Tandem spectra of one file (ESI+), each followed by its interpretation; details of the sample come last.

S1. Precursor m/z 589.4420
strong (>30%): 227.2011 [C14H27O2+]
medium (5-30%): 587.4089 117.0915 [C6H13O2+] 173.1531 [C10H21O2+] 175.1322 [C9H19O3+] 255.2314 [C16H31O2+] 87.0440 [C4H7O2+] 228.2043 199.1703 115.1111 [C7H15O+] 133.0836 233.1812 171.1390 89.0591 183.1754 310.3032
weak (<5%): 349.2648 188.0802 586.3951 212.1592 261.1757 311.3117 283.2613 327.3307 291.2155 339.3205 586.4433 260.1542
Best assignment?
Best ion formula, uncertain: C36H61O6+. This scan alone may not settle the call. Estimated probability 0.74. Retention time: 8.5 min.

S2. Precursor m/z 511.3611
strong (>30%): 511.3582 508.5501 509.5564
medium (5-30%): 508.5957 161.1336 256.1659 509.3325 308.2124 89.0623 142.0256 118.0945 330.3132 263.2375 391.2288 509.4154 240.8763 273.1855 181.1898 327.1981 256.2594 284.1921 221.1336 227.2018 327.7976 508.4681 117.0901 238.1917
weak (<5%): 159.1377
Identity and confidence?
Best ion formula, uncertain: C27H52NaO7+. Another ion of the same compound would help confirm this. Retention time: 8.5 min.

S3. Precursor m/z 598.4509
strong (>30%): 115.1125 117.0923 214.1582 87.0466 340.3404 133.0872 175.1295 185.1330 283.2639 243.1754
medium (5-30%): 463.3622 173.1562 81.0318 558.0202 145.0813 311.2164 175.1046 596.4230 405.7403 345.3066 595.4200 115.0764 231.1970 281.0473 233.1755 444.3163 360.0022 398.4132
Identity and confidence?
Best ion formula, uncertain: C30H64NO10+. This scan alone may not settle the call. Retention time: 8.6 min.

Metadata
Organism: Homo sapiens
MS platform: maXis impact HD
Material: stool (fecal swab)
Extract: 90% ethanol-water
Method: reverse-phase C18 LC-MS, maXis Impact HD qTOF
Title: American Gut Phase 1 - Metabolomics
Accession: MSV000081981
